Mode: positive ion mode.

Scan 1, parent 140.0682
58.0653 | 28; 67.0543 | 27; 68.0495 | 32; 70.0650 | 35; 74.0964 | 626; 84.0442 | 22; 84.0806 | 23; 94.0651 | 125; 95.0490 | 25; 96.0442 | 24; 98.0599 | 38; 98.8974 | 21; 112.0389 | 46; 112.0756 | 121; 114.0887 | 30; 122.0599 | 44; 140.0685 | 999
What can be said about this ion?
Ion formula probably C5H11NNaO2+. Elutes at 28 s.

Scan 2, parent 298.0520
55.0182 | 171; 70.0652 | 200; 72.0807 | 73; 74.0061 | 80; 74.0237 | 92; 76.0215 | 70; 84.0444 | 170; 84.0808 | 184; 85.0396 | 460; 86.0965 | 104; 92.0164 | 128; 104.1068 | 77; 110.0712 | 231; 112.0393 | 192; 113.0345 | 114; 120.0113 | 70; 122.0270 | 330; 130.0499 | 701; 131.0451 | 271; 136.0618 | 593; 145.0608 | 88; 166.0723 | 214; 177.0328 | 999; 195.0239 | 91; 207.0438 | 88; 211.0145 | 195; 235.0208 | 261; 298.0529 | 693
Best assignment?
Likely Cystinylglycine, NC(CSSCC(N)C(=O)NCC(=O)O)C(=O)O or a close isomer (C8H15N3O5S2, [M+H]+). Likely class: Carboxylic acids and derivatives. Elutes at 26 s.
Possible structures for C8H15N3O5S2 [M+H]+ (probability): Cystinylglycine, NC(CSSCC(N)C(=O)NCC(=O)O)C(=O)O, p=79%; NCC(=O)NC(CSSCC(N)C(=O)O)C(=O)O, p=4%; not listed, p=17%
Peak formulas, by exact mass: 55.0182 C3H3O+; 70.0652 C4H8N+; 72.0807 C4H10N+; 74.0061 C2H4NS+; 74.0237 C2H4NO2+; 76.0215 C2H6NS+; 84.0444 C4H6NO+; 84.0808 C5H10N+; 85.0396 C3H5N2O+; 86.0965 C5H12N+; 92.0164 C2H6NOS+; 104.1068 C5H14NO+; 110.0712 C5H8N3+; 112.0393 C5H6NO2+; 113.0345 C4H5N2O2+; 120.0113 C3H6NO2S+; 122.0270 C3H8NO2S+; 130.0499 C5H8NO3+; 131.0451 C4H7N2O3+; 145.0608 C5H9N2O3+; 166.0723 C6H16NS2+; 177.0328 C5H9N2O3S+; 207.0438 C6H11N2O4S+ (loss of C2H5NOS); 235.0208 C7H11N2O3S2+ (loss of CH5NO2); 298.0529 C8H16N3O5S2+ precursor

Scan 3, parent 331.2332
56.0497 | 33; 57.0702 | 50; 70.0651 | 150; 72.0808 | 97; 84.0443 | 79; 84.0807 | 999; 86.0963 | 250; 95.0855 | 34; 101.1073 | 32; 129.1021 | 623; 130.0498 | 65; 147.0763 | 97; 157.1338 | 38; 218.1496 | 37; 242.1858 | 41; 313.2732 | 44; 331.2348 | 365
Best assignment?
[M+H]+ of C15H30N4O4; a weak lead is Lys-Ala-Leu, CC(C)CC(NC(=O)C(C)NC(=O)C(N)CCCCN)C(=O)O or something close to it. Likely class: Polypeptides. Elutes at 25 s.
Possible structures for C15H30N4O4 [M+H]+ (probability): Lys-Ala-Ile, CCC(C)C(NC(=O)C(C)NC(=O)C(N)CCCCN)C(=O)O, p=30%; Lys-Ala-Leu, CC(C)CC(NC(=O)C(C)NC(=O)C(N)CCCCN)C(=O)O, p=12%; Lys-Ile-Ala, CCC(C)C(NC(=O)C(N)CCCCN)C(=O)NC(C)C(=O)O, p=5%; not listed, p=53%
Peak formulas, by exact mass: 57.0702 C4H9+; 70.0651 C4H8N+; 72.0808 C4H10N+; 84.0443 C4H6NO+; 84.0807 C5H10N+; 86.0963 C5H12N+; 129.1021 C6H13N2O+; 130.0498 C5H8NO3+; 147.0763 C5H11N2O3+; 242.1858 C12H24N3O2+ (loss of C3H7NO2); 331.2348 C15H31N4O4+ precursor

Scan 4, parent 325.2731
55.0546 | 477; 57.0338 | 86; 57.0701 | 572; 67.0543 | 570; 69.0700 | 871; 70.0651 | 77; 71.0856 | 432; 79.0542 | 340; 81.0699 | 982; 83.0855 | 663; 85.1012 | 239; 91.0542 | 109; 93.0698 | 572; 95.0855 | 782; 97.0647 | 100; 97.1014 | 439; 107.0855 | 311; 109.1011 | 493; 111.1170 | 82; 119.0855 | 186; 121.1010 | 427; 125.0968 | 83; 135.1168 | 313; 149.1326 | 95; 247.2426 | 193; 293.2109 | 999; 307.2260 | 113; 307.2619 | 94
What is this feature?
Ion formula C20H37O3+; adduct and structure open. Likely class: Glycerolipids. Elutes at 11 s.
Peak formulas, by exact mass: 55.0546 C4H7+; 57.0338 C3H5O+; 57.0701 C4H9+; 67.0543 C5H7+; 69.0700 C5H9+; 71.0856 C5H11+; 79.0542 C6H7+; 81.0699 C6H9+; 83.0855 C6H11+; 85.1012 C6H13+; 91.0542 C7H7+; 93.0698 C7H9+; 95.0855 C7H11+; 97.0647 C6H9O+; 97.1014 C7H13+; 107.0855 C8H11+; 109.1011 C8H13+; 111.1170 C8H15+; 119.0855 C9H11+; 125.0968 C8H13O+; 135.1168 C10H15+; 149.1326 C11H17+; 247.2426 C18H31+ (loss of C2H6O3); 307.2619 C20H35O2+ (loss of H2O)

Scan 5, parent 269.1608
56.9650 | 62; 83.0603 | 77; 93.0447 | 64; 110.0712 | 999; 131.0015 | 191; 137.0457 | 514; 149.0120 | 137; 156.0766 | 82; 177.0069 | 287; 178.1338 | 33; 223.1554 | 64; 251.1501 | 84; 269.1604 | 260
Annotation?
[M+H]+ of C12H20N4O3; a weak lead is Histidinyl-Isoleucine, CCC(C)C(NC(=O)C(N)Cc1c[nH]cn1)C(=O)O or something close to it. Likely class: Carboxylic acids and derivatives. Elutes at 20 s.
Possible structures for C12H20N4O3 [M+H]+ (probability): Histidinyl-Isoleucine, CCC(C)C(NC(=O)C(N)Cc1c[nH]cn1)C(=O)O, p=8%; Histidinyl-Leucine, CC(C)CC(NC(=O)C(N)Cc1c[nH]cn1)C(=O)O, p=7%; not listed, p=85%
Peak formulas, by exact mass: 83.0603 C4H7N2+; 93.0447 C5H5N2+; 110.0712 C5H8N3+; 137.0457 C5H5N4O+; 156.0766 C6H10N3O2+; 223.1554 C11H19N4O+ (loss of CH2O2); 251.1501 C12H19N4O2+ (loss of H2O); 269.1604 C12H21N4O3+ precursor

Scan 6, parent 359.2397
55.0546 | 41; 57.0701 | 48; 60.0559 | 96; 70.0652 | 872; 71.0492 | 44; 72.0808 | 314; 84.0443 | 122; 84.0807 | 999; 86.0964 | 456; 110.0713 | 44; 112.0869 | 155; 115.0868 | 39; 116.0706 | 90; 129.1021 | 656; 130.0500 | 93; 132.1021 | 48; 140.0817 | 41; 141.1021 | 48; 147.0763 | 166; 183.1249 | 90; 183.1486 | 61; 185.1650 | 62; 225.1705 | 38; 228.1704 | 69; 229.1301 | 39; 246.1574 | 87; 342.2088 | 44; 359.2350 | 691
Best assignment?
Formula candidates: C15H31N6O4+ (100% of fragment height). If right, neutral C15H30N6O4, [M+H]+. Under C15H31N6O4+: assigned ions: 228.1704 C11H22N3O2+, 185.1650 C10H21N2O+, 183.1486 C10H19N2O+, 147.0763 C5H11N2O3+, 141.1021 C7H13N2O+, 140.0817 C6H10N3O+, 132.1021 C6H14NO2+, 130.0500 C5H8NO3+, 129.1021 C6H13N2O+, 116.0706 C5H10NO2+, 112.0869 C5H10N3+, 110.0713 C5H8N3+, 86.0964 C5H12N+, 84.0807 C5H10N+, 84.0443 C4H6NO+, 72.0808 C4H10N+, 71.0492 C4H7O+, 70.0652 C4H8N+, 57.0701 C4H9+, 55.0546 C4H7+. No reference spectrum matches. Elutes at 30 s.

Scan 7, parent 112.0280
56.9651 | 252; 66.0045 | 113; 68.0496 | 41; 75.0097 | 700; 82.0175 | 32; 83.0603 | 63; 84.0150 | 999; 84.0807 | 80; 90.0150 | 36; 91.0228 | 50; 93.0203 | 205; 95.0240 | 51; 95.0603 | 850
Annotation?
By mass alone: 95.0240 C4H3N2O+. No confident formula. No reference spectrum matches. Elutes at 21 s.

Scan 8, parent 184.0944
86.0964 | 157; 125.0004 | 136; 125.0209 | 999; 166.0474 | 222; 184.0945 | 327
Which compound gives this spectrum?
Ion C7H15NNaO3+, likely [M+Na]+ of C7H15NO3; structure open. Another ion of the same compound would help confirm this. Elutes at 17 s.
Peak formulas, by exact mass: 86.0964 C5H12N+ (loss of C2H3NaO3); 125.0209 C4H6NaO3+ (loss of C3H9N); 184.0945 C7H15NNaO3+ precursor

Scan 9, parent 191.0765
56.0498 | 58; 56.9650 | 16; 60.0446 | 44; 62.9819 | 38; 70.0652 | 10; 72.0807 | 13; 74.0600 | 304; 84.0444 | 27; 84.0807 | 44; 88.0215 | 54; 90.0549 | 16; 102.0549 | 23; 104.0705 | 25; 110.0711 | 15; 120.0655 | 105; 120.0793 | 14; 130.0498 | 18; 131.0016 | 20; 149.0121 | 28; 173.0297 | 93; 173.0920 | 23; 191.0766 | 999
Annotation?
By mass alone: 120.0655 C4H10NO3+, 90.0549 C3H8NO2+, 60.0446 C2H6NO+. No confident formula. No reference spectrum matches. Elutes at 18 s.

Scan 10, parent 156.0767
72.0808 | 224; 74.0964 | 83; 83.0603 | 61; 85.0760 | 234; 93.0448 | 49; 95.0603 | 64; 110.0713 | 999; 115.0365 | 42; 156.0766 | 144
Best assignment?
Likely histidine, NC(Cc1c[nH]cn1)C(=O)O (C6H9N3O2, [M+H]+). Likely class: Carboxylic acids and derivatives. Elutes at 17 s.
Possible structures for C6H9N3O2 [M+H]+ (probability): histidine, NC(Cc1c[nH]cn1)C(=O)O, p=87%; not listed, p=13%
Peak formulas, by exact mass: 72.0808 C4H10N+ (loss of C2N2O2); 83.0603 C4H7N2+ (loss of C2H3NO2); 85.0760 C4H9N2+ (loss of C2HNO2); 93.0448 C5H5N2+ (loss of CH5NO2); 95.0603 C5H7N2+ (loss of CH3NO2); 110.0713 C5H8N3+ histidine immonium; 156.0766 C6H10N3O2+ precursor

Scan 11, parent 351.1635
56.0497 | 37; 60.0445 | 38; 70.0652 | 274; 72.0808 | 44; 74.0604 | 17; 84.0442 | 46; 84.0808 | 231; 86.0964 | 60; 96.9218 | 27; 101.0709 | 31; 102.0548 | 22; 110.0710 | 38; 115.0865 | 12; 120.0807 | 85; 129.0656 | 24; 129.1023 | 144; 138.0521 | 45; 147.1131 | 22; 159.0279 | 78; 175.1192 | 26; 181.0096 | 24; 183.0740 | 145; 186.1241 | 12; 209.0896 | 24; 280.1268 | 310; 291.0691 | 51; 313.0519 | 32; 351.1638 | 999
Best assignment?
By mass alone: 147.1131 C6H15N2O2+, 129.1023 C6H13N2O+, 129.0656 C5H9N2O2+, 120.0807 C8H10N+, 110.0710 C5H8N3+, 102.0548 C4H8NO2+, 101.0709 C4H9N2O+, 86.0964 C5H12N+, 84.0808 C5H10N+, 84.0442 C4H6NO+, 74.0604 C3H8NO+, 72.0808 C4H10N+, 70.0652 C4H8N+, 60.0445 C2H6NO+, 56.0497 C3H6N+. Possible markers: 120.0807 (phenylalanine immonium), 86.0964 (leucine or isoleucine immonium), 84.0808 (lysine or pipecolate immonium). No confident formula. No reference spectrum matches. Elutes at 26 s.

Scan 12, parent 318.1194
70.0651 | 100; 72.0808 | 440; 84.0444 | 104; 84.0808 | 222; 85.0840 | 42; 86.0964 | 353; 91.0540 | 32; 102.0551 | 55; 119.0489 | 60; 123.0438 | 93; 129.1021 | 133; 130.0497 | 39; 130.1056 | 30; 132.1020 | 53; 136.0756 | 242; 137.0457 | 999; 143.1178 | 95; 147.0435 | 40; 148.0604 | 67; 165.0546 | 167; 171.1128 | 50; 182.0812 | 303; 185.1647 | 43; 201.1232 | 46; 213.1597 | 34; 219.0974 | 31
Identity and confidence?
Formula candidates: C14H16N5O4+ (92% of fragment height). If right, neutral C14H15N5O4, [M+H]+. Under C14H16N5O4+: fragments: 182.0812 C9H12NO3+, 165.0546 C9H9O3+, 148.0604 C5H10NO4+, 137.0457 C5H5N4O+, 136.0756 C8H10NO+, 123.0438 C7H7O2+, 119.0489 C8H7O+, 102.0551 C4H8NO2+, 84.0808 C5H10N+, 84.0444 C4H6NO+, 72.0808 C4H10N+, 70.0651 C4H8N+. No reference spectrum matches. Elutes at 25 s.

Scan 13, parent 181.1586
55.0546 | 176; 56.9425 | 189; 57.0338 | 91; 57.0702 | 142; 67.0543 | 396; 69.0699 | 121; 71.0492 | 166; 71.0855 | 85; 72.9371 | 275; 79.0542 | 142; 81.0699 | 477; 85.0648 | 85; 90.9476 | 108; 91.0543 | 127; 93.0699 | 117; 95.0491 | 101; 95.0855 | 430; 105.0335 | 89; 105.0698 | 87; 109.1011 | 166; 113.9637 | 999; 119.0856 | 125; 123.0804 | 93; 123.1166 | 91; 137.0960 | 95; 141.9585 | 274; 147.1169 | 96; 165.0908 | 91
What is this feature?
Ion C12H21O+, likely [M+H]+ of C12H20O; structure open. Elutes at 7 s.
Peak formulas, by exact mass: 55.0546 C4H7+; 57.0338 C3H5O+; 57.0702 C4H9+; 67.0543 C5H7+; 69.0699 C5H9+; 71.0492 C4H7O+; 71.0855 C5H11+; 79.0542 C6H7+; 81.0699 C6H9+; 85.0648 C5H9O+ (loss of C7H12); 91.0543 C7H7+ (loss of C5H14O); 93.0699 C7H9+ (loss of C5H12O); 95.0491 C6H7O+ (loss of C6H14); 95.0855 C7H11+ (loss of C5H10O); 109.1011 C8H13+ (loss of C4H8O); 119.0856 C9H11+ (loss of C3H10O); 123.0804 C8H11O+ (loss of C4H10); 123.1166 C9H15+ (loss of C3H6O); 137.0960 C9H13O+ (loss of C3H8); 147.1169 C11H15+ (loss of CH6O)

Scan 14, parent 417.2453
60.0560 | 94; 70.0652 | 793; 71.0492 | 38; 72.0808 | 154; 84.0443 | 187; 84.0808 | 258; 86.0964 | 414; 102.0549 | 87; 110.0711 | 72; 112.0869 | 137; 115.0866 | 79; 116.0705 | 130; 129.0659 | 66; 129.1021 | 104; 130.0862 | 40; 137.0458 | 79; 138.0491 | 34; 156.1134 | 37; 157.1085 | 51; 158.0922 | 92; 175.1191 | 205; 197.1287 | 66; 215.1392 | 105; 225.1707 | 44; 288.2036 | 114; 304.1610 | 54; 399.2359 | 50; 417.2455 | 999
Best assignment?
Ion C17H33N6O6+, likely [M+H]+ of C17H32N6O6; structure open. Likely class: Polypeptides. Elutes at 25 s.
Possible structures for C17H32N6O6 [M+H]+ (probability): glutamylisoleucylarginine, CCC(C)C(NC(=O)C(N)CCC(=O)O)C(=O)NC(CCCN=C(N)N)C(=O)O, p=30%; glutamylleucylarginine, CC(C)CC(NC(=O)C(N)CCC(=O)O)C(=O)NC(CCCN=C(N)N)C(=O)O, p=3%; not listed, p=67%
Peak formulas, by exact mass: 70.0652 C4H8N+; 71.0492 C4H7O+; 72.0808 C4H10N+; 84.0443 C4H6NO+; 84.0808 C5H10N+; 86.0964 C5H12N+; 102.0549 C4H8NO2+; 110.0711 C5H8N3+; 112.0869 C5H10N3+; 115.0866 C5H11N2O+; 116.0705 C5H10NO2+; 129.0659 C5H9N2O2+; 129.1021 C6H13N2O+; 130.0862 C6H12NO2+; 137.0458 C5H5N4O+; 156.1134 C7H14N3O+; 157.1085 C6H13N4O+; 158.0922 C6H12N3O2+; 175.1191 C6H15N4O2+; 197.1287 C10H17N2O2+; 215.1392 C10H19N2O3+; 225.1707 C11H21N4O+; 288.2036 C12H26N5O3+; 304.1610 C11H22N5O5+; 399.2359 C17H31N6O5+ (loss of H2O); 417.2455 C17H33N6O6+ precursor

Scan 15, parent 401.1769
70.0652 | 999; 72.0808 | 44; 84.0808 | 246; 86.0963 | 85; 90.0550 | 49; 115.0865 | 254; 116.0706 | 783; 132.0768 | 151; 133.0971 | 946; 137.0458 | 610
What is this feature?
By mass alone: 137.0458 C5H5N4O+, 133.0971 C5H13N2O2+, 116.0706 C5H10NO2+, 115.0865 C5H11N2O+, 86.0963 C5H12N+, 84.0808 C5H10N+, 70.0652 C4H8N+. Possible markers: 84.0808 (lysine or pipecolate immonium), 70.0652 (proline immonium). Formula candidates: C15H25N6O7+ (94% of fragment height). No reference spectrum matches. Elutes at 27 s.

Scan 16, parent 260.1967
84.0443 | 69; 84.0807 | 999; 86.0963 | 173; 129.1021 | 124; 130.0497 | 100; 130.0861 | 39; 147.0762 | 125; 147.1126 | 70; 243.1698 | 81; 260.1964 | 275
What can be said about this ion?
Likely H-Lys-Leu-OH, CC(C)CC(NC(=O)C(N)CCCCN)C(=O)O or a close isomer (C12H25N3O3, [M+H]+). Likely class: Carboxylic acids and derivatives. Elutes at 24 s.
Possible structures for C12H25N3O3 [M+H]+ (probability): Lysyl-Isoleucine, CCC(C)C(NC(=O)C(N)CCCCN)C(=O)O, p=9%; isoleucyl-lysine, CCC(C)C(N)C(=O)NC(CCCCN)C(=O)O, p=5%; H-Lys-Leu-OH, CC(C)CC(NC(=O)C(N)CCCCN)C(=O)O, p=5%; 6-amino-2-(2-aminohexanoylamino)hexanoic acid, CCCCC(N)C(=O)NC(CCCCN)C(=O)O, p=3%; not listed, p=78%
Peak formulas, by exact mass: 84.0443 C4H6NO+; 84.0807 C5H10N+; 86.0963 C5H12N+; 129.1021 C6H13N2O+; 130.0497 C5H8NO3+; 147.0762 C5H11N2O3+; 147.1126 C6H15N2O2+; 243.1698 C12H23N2O3+ (loss of NH3); 260.1964 C12H26N3O3+ precursor

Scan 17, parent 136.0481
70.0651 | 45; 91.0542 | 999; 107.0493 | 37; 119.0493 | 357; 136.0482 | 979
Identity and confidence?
Ion formula probably C4H7N3NaO+. Another ion of the same compound would help confirm this. Elutes at 18 s.

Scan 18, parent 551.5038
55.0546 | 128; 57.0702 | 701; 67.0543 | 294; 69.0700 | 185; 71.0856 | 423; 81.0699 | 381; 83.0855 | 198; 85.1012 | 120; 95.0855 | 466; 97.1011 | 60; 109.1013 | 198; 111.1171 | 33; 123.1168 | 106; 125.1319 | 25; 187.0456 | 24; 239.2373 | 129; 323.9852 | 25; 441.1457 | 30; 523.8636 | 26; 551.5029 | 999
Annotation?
Ion formula probably C35H67O4+. Elutes at 8 s.
Peak formulas, by exact mass: 55.0546 C4H7+; 57.0702 C4H9+; 67.0543 C5H7+; 69.0700 C5H9+; 71.0856 C5H11+; 81.0699 C6H9+; 83.0855 C6H11+; 85.1012 C6H13+; 95.0855 C7H11+; 97.1011 C7H13+; 109.1013 C8H13+; 111.1171 C8H15+; 123.1168 C9H15+; 239.2373 C16H31O+; 551.5029 C35H67O4+ precursor

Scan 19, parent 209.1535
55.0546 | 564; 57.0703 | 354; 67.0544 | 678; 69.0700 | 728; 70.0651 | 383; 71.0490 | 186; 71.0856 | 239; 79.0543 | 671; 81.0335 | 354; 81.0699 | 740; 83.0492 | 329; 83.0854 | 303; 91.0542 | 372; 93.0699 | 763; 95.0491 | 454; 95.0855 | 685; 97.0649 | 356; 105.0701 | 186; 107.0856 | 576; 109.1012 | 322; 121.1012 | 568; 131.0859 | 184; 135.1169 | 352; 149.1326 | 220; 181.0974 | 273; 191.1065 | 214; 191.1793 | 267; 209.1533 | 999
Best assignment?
Neutral losses: C2H4O2 to 149.1326. By mass alone: 149.1326 C11H17+, 135.1169 C10H15+, 109.1012 C8H13+, 107.0856 C8H11+, 105.0701 C8H9+, 97.0649 C6H9O+, 95.0855 C7H11+, 95.0491 C6H7O+, 93.0699 C7H9+, 91.0542 C7H7+, 83.0854 C6H11+, 83.0492 C5H7O+, 81.0699 C6H9+, 81.0335 C5H5O+, 79.0543 C6H7+, 71.0856 C5H11+, 71.0490 C4H7O+, 69.0700 C5H9+, 67.0544 C5H7+, 57.0703 C4H9+, 55.0546 C4H7+. Possible markers: 91.0542 (benzyl or tropylium). No confident formula. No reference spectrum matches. Elutes at 7 s.

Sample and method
Organism: Mus musculus
Acquired on: Q Exactive
Study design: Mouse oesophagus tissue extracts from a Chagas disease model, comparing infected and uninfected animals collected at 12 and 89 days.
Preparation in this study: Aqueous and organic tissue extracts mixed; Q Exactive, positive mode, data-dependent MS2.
Sample: material: oesophagus tissue; extract: aqueous and organic extracts mixed; method: Q Exactive, positive mode, ddMS2
Project: Mice GIMap Oesophagus Positive
MassIVE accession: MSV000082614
